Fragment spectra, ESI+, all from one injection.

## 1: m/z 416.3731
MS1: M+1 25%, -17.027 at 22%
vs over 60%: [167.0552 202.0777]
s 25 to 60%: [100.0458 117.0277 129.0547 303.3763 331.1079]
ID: Ion C24H50NO4+, likely [M+NH4]+ of C24H46O4; structure open. Some main peaks are unassigned, so the spectrum may be mixed. tR 146 s. Collision energy 25.

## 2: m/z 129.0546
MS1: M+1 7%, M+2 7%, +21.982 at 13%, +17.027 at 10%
vs over 60%: [55.0542 [C4H7+ loss of C2H2O3] 83.0492 [C5H7O+ loss of CH2O2] 101.0596 [C5H9O2+ loss of CO]]
s 25 to 60%: [82.0652 86.0600]
m 5 to 25%: [57.0335 [C3H5O+ loss of C3H4O2] 58.0652 59.0493 [C3H7O+ loss of C3H2O2] 69.0699 72.0808 83.0855 84.0445 88.0757 100.0756 105.0032 111.0440 [C6H7O2+ loss of H2O] 114.9714 129.0547 [C6H9O3+ (precursor)]]
ID: Ion C6H9O3+, likely [M+H]+ of C6H8O3; structure open. tR 147 s. Collision energy 25.
Ranked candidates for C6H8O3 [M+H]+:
Sotolon, CC1=C(O)C(=O)OC1C: 0.06
2-ethyl-3-hydroxy-2H-furan-5-one, CCC1OC(=O)C=C1O: 0.06
2-ethyl-4-hydroxyfuran-3-one, CCC1OC=C(O)C1=O: 0.06
2,3-dihydroxy-4-methylcyclopent-2-en-1-one, CC1CC(=O)C(O)=C1O: 0.05
3,4-dioxohexanal, CCC(=O)C(=O)CC=O: 0.04
none of these: 0.73

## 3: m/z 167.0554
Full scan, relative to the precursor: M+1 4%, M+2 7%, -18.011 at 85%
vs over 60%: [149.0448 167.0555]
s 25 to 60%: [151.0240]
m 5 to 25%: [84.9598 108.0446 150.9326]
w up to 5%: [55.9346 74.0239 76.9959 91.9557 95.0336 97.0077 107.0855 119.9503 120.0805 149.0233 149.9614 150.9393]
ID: Likely siloxane background ion. tR 147 s. Collision energy 25.

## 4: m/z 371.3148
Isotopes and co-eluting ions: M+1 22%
vs over 60%: [129.0545 [C6H9O3+] 147.0650 [C6H11O4+]]
s 25 to 60%: [101.0596 [C5H9O2+] 111.0440 [C6H7O2+] 130.0579 148.0684]
m 5 to 25%: [71.0855 [C5H11+] 102.0630 112.0473 149.0698]
w up to 5%: [72.0889 83.0491 131.0591 202.0777 242.1831 259.1902 260.1935 261.1960]
ID: Tentatively Di(2-ethylhexyl) adipate, CCCCC(CC)COC(=O)CCCCC(=O)OCC(CC)CCCC (C22H42O4, [M+H]+). Likely class: Fatty Acyls. tR 153 s. Collision energy 25.
Ranked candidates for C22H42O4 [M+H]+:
Di(2-ethylhexyl) adipate, CCCCC(CC)COC(=O)CCCCC(=O)OCC(CC)CCCC: 0.69
none of these: 0.31

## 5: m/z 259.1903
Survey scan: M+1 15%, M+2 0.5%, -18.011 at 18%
vs over 60%: [101.0596 [C5H9O2+] 111.0441 [C6H7O2+] 129.0546 [C6H9O3+] 147.0651 [C6H11O4+]]
m 5 to 25%: [55.0543 [C4H7+] 57.0700 [C4H9+] 62.9555 71.0855 [C5H11+] 83.0491 [C5H7O+] 94.0300 113.0081 146.9737 169.9900 172.9889 183.2184 191.0002 202.0777 237.7838]
ID: Likely Mono(2-ethylhexyl) adipate, CCCCC(CC)COC(=O)CCCCC(=O)O or a close isomer (C14H26O4, [M+H]+). Likely class: Fatty Acyls. tR 153 s. Collision energy 25.
Ranked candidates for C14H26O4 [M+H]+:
Mono(2-ethylhexyl) adipate, CCCCC(CC)COC(=O)CCCCC(=O)O: 0.20
Diisobutyl adipate, CC(C)COC(=O)CCCCC(=O)OCC(C)C: 0.04
none of these: 0.76

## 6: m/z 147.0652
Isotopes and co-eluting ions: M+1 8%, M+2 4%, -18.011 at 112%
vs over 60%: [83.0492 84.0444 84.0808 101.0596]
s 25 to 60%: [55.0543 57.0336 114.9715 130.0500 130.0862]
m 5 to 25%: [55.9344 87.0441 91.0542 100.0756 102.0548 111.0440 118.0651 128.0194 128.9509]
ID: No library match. Formula: undetermined. Mass differences fit 2 H2O to 111.0440, CH2O2 to 101.0596, C2H4O2 to 87.0441, CH2O2 + H2O to 83.0492. By mass alone: 102.0548 C4H8NO2+, 101.0596 C5H9O2+, 87.0441 C4H7O2+, 84.0808 C5H10N+, 84.0444 C4H6NO+, 83.0492 C5H7O+, 57.0336 C3H5O+, 55.0543 C4H7+. tR 154 s. Collision energy 25.

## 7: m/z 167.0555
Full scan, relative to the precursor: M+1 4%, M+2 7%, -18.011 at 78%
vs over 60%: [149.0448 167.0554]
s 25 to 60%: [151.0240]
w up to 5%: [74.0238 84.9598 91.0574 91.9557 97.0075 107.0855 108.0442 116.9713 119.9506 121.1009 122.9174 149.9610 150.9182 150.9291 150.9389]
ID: Likely siloxane background ion. tR 154 s. Collision energy 25.

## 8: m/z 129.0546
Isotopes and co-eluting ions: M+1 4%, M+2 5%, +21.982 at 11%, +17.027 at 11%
vs over 60%: [55.0542 [C4H7+ loss of C2H2O3] 83.0491 [C5H7O+ loss of CH2O2] 101.0596 [C5H9O2+ loss of CO]]
s 25 to 60%: [82.0652 86.0601]
m 5 to 25%: [59.0492 [C3H7O+ loss of C3H2O2] 69.0700 70.0653 71.0493 [C4H7O+ loss of C2H2O2] 83.0855 84.0445 100.0243 100.0757 105.0031 111.0441 [C6H7O2+ loss of H2O] 111.0806 114.9715 129.0545 [C6H9O3+ (precursor)]]
ID: Ion C6H9O3+, likely [M+H]+ of C6H8O3; structure open. A better scan would help confirm this. tR 155 s. Collision energy 25.
Ranked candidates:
Sotolon, CC1=C(O)C(=O)OC1C as [M+H]+: 0.21
adipic acid, O=C(O)CCCCC(=O)O as [M+H-H2O]+: 0.11
Oxepane-2,7-dione, O=C1CCCCC(=O)O1 as [M+H]+: 0.05
none of these: 0.63

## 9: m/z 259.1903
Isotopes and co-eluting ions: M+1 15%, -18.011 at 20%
vs over 60%: [101.0596 [C5H9O2+] 111.0440 [C6H7O2+] 129.0546 [C6H9O3+] 147.0650 [C6H11O4+]]
m 5 to 25%: [55.0543 [C4H7+] 57.0699 [C4H9+] 71.0855 [C5H11+] 80.1132 83.0492 [C5H7O+] 108.9850 131.0784 169.9897 171.0948 202.0777]
ID: Likely Mono(2-ethylhexyl) adipate, CCCCC(CC)COC(=O)CCCCC(=O)O or a close isomer (C14H26O4, [M+H]+). Likely class: Fatty Acyls. tR 162 s. Collision energy 25.
Ranked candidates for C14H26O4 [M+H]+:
Mono(2-ethylhexyl) adipate, CCCCC(CC)COC(=O)CCCCC(=O)O: 0.20
Diisobutyl adipate, CC(C)COC(=O)CCCCC(=O)OCC(C)C: 0.04
none of these: 0.76

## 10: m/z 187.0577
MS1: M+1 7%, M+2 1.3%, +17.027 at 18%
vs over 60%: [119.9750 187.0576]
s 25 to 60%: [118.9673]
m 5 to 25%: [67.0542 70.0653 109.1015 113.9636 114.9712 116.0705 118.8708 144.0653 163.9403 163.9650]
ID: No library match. Formula: undetermined. tR 162 s. Collision energy 25.

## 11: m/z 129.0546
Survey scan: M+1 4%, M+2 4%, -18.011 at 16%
vs over 60%: [55.0542 [C4H7+ loss of C2H2O3] 83.0491 [C5H7O+ loss of CH2O2] 101.0596 [C5H9O2+ loss of CO]]
m 5 to 25%: [59.0492 [C3H7O+ loss of C3H2O2] 69.0699 82.0651 83.0856 86.0600 100.0242 100.0755 105.0032 111.0440 [C6H7O2+ loss of H2O] 129.0546 [C6H9O3+ (precursor)]]
w up to 5%: [56.0497 70.0651 84.0445 87.0681 111.0803]
ID: Ion C6H9O3+, likely [M+H]+ of C6H8O3; structure open. A better scan would help confirm this. tR 163 s. Collision energy 25.
Ranked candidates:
Sotolon, CC1=C(O)C(=O)OC1C as [M+H]+: 0.21
adipic acid, O=C(O)CCCCC(=O)O as [M+H-H2O]+: 0.11
Oxepane-2,7-dione, O=C1CCCCC(=O)O1 as [M+H]+: 0.05
none of these: 0.63

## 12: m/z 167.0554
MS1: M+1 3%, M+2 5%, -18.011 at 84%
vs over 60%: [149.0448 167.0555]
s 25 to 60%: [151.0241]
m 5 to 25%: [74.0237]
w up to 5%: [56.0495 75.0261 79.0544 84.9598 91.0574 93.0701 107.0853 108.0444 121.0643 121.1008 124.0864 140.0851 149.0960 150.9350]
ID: Likely siloxane background ion. tR 164 s. Collision energy 25.

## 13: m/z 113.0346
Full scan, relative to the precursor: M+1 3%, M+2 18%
vs over 60%: [113.0345 [C4H5N2O2+ (precursor)]]
s 25 to 60%: [70.0288 [C3H4NO+ loss of HNCO] 96.0080 [C4H2NO2+ loss of NH3]]
m 5 to 25%: [67.0543]
w up to 5%: [57.0336 [C3H5O+ loss of CN2O] 71.0492 85.0649 95.0240 [C4H3N2O+ loss of H2O] 95.0492 95.0856 98.0074]
ID: Likely Uracil, O=c1cc[nH]c(=O)[nH]1 or a close isomer (C4H4N2O2, [M+H]+). Likely class: Diazines. tR 165 s. Collision energy 25.
Ranked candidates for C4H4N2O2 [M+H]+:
Uracil, O=c1cc[nH]c(=O)[nH]1: 0.39
none of these: 0.61

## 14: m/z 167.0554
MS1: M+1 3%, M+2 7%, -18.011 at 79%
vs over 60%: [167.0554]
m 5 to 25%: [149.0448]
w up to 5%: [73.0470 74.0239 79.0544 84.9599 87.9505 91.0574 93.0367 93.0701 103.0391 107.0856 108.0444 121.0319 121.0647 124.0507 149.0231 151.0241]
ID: Likely siloxane background ion. tR 170 s. Collision energy 25.

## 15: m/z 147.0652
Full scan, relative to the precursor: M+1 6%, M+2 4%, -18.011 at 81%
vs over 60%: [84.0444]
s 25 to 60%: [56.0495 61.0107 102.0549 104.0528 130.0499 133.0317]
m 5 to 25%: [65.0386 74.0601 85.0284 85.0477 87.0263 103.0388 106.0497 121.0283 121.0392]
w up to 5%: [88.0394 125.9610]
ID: Ion C6H11O4+, likely [M+H]+ of C6H10O4; structure open. Some main peaks are unassigned, so the spectrum may be mixed. tR 171 s. Collision energy 25.

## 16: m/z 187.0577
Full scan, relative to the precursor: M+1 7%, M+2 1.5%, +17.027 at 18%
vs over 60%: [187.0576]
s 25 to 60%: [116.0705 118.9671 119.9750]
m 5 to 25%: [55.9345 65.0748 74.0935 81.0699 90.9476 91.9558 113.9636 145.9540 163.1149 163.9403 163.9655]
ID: Ion formula probably C6H12NaO5+. This spectrum alone may not be enough to confirm it. Some main peaks are unassigned, so the spectrum may be mixed. tR 171 s. Collision energy 25.

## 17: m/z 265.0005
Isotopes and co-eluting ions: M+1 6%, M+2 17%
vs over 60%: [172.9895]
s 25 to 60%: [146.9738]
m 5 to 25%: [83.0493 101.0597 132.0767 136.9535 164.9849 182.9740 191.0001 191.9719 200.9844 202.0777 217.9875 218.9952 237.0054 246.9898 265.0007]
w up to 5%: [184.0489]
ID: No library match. Formula: undetermined. Mass differences fit H2O to 246.9898, CO to 237.0054, CH2O2 to 218.9952, C2H2O3 to 191.0001. By mass alone: 83.0493 C5H7O+. tR 172 s. Collision energy 25.

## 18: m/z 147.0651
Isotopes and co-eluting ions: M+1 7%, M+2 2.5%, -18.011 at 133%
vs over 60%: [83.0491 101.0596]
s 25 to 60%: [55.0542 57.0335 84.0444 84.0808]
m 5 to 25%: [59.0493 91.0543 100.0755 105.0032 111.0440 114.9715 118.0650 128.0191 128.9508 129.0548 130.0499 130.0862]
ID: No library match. Formula: undetermined. Mass differences fit H2O to 129.0548, 2 H2O to 111.0440, CH2O2 to 101.0596, CH2O2 + H2O to 83.0491. By mass alone: 129.0548 C6H9O3+, 101.0596 C5H9O2+, 84.0808 C5H10N+, 84.0444 C4H6NO+, 83.0491 C5H7O+, 59.0493 C3H7O+, 57.0335 C3H5O+, 55.0542 C4H7+. tR 179 s. Collision energy 25.

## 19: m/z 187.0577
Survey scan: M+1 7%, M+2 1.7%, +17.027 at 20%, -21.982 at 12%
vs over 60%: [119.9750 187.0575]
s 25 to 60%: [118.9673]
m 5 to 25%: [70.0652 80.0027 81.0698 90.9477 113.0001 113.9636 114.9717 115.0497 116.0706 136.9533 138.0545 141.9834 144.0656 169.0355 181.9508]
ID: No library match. Formula: undetermined. By mass alone: 115.0497 C4H7N2O2+. tR 181 s. Collision energy 25.

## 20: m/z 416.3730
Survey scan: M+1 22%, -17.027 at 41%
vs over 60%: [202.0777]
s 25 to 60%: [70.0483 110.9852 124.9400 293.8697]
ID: Ion formula probably C24H50NO4+. Some main peaks are unassigned, so the spectrum may be mixed. tR 187 s. Collision energy 25.

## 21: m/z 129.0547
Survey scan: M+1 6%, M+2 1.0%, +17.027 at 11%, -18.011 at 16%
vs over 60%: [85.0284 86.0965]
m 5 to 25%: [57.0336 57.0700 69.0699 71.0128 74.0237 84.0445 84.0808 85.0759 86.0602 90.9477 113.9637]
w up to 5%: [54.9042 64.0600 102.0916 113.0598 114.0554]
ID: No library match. Formula: undetermined. By mass alone: 85.0284 C4H5O2+, 84.0445 C4H6NO+, 74.0237 C2H4NO2+, 71.0128 C3H3O2+, 69.0699 C5H9+, 57.0700 C4H9+, 57.0336 C3H5O+. tR 188 s. Collision energy 25.

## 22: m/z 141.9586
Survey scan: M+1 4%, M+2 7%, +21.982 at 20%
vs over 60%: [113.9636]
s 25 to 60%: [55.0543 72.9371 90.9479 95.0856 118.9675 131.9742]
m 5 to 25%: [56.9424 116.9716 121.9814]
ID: Likely inorganic or metal-containing ion. tR 188 s. Collision energy 25.

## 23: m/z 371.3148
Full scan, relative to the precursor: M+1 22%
vs over 60%: [129.0545 [C6H9O3+] 147.0650 [C6H11O4+]]
s 25 to 60%: [101.0596 [C5H9O2+] 111.0440 [C6H7O2+] 130.0579 148.0684]
m 5 to 25%: [71.0855 [C5H11+] 72.0889 83.0492 [C5H7O+] 102.0630 112.0474 149.0696]
w up to 5%: [103.0638 131.0591 242.1832 259.1902 260.1939 355.0705]
ID: Tentatively Di(2-ethylhexyl) adipate, CCCCC(CC)COC(=O)CCCCC(=O)OCC(CC)CCCC (C22H42O4, [M+H]+). Likely class: Fatty Acyls. tR 191 s. Collision energy 25.
Ranked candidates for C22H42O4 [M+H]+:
Di(2-ethylhexyl) adipate, CCCCC(CC)COC(=O)CCCCC(=O)OCC(CC)CCCC: 0.69
none of these: 0.31

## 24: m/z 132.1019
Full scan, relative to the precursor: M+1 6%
vs over 60%: [86.0965 [C5H12N+ loss of CH2O2]]
m 5 to 25%: [69.0700 [C5H9+ loss of CH5NO2] 87.0998]
w up to 5%: [70.0734 132.1019 [C6H14NO2+ (precursor)]]
ID: Likely Isoleucine, CCC(C)C(N)C(=O)O or a close isomer (C6H13NO2, [M+H]+). Likely class: Carboxylic acids and derivatives. tR 195 s. Collision energy 25.
Ranked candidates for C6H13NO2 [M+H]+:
Isoleucine, CCC(C)C(N)C(=O)O: 0.83
none of these: 0.17

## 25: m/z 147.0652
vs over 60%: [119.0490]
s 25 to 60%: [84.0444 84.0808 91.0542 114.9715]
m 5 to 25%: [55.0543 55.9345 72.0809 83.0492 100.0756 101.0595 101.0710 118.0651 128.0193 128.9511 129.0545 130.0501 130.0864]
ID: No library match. Formula: undetermined. By mass alone: 129.0545 C6H9O3+, 101.0710 C4H9N2O+, 101.0595 C5H9O2+, 84.0808 C5H10N+, 84.0444 C4H6NO+, 83.0492 C5H7O+, 55.0543 C4H7+. The spectrum may be mixed. tR 199 s. Collision energy 25.

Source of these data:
Sample origin: Homo sapiens
Mass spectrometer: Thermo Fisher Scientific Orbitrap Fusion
Sample metadata: extract: methanol; clinical group: maternal vitamin D sufficient (25-D >45 ng/mL); material: infant stool; sample source: Infant Stool MS Ionization; vitamin d status: High; chromatography: Reversed phase; Phenomenex Luna C18 (100 mm x 1 mm, 3-micron, 100 angstrom Pore)
Project: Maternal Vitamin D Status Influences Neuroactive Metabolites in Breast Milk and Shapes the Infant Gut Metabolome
